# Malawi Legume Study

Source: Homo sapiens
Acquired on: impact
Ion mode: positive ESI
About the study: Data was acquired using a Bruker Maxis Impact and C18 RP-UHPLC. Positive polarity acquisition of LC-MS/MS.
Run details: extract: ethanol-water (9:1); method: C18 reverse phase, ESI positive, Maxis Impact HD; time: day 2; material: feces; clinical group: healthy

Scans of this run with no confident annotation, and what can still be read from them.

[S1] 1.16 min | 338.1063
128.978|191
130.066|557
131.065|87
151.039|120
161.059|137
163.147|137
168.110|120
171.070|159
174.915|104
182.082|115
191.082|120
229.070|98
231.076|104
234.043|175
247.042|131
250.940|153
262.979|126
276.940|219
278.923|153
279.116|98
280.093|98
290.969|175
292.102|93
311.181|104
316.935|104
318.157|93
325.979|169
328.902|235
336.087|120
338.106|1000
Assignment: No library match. Formula: undetermined. Precursor loses CH2O2 to 292.102, C3H9NO2 to 247.042.

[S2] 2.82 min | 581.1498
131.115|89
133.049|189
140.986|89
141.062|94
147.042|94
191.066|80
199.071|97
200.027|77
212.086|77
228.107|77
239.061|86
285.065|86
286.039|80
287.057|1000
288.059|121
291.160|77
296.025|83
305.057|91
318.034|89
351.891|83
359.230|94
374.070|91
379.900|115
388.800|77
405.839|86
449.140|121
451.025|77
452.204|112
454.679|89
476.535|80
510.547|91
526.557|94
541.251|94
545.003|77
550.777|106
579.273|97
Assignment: Ion formula probably C26H29O15+. Likely class: Flavonoids. Confidence 0.79.
Fragment ions: 133.049: C5H9O4+; 287.057: C8H15O11+; 291.160: C17H23O4+; 449.140: C22H25O10+ loss of C4H4O5

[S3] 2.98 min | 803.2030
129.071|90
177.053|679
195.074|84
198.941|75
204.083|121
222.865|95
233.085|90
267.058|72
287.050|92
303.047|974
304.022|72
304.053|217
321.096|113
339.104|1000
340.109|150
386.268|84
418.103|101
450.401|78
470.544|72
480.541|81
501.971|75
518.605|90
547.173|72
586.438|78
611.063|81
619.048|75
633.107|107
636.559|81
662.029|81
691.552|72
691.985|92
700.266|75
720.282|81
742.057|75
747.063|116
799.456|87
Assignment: Ion C37H39O20+, likely [M+H]+ of C37H38O20; structure open. Confidence 0.70.
Possible structures for C37H38O20 [M+H]+ (probability): COc1cc(C=CC(=O)OCC2OC(OC3C(Oc4c(-c5ccc(O)c(O)c5)oc5cc(O)cc(O)c5c4=O)OC(CO)C(O)C3O)C(O)C(O)C2O)ccc1O, p=15%; COc1cc(C=CC(=O)OCC2OC(Oc3c(-c4ccc(O)c(O)c4)oc4cc(O)cc(O)c4c3=O)C(OC3OC(CO)C(O)C(O)C3O)C(O)C2O)ccc1O, p=11%; Quercetin 3-(2'''-feruloylsophoroside), COc1cc(C=CC(=O)OC2C(OC3C(Oc4c(-c5ccc(O)c(O)c5)oc5cc(O)cc(O)c5c4=O)OC(CO)C(O)C3O)OC(CO)C(O)C2O)ccc1O, p=7%; other, p=67%
Fragment ions: 177.053: C10H9O3+; 303.047: C15H11O7+; 321.096: C16H17O7+; 339.104: C16H19O8+; 611.063: C28H19O16+ loss of C9H20O4; 633.107: C28H25O17+ loss of C9H14O3

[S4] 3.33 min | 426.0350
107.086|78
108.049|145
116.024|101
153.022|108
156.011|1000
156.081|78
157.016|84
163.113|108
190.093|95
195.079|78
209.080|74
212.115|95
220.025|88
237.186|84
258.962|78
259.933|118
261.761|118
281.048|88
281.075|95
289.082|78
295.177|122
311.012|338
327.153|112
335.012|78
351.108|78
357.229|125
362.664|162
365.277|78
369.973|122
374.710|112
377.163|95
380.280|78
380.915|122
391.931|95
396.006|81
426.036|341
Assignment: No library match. Formula: undetermined. Precursor loses C4H8 to 369.973. By mass alone: 156.081 C11H10N+, 107.086 C8H11+.
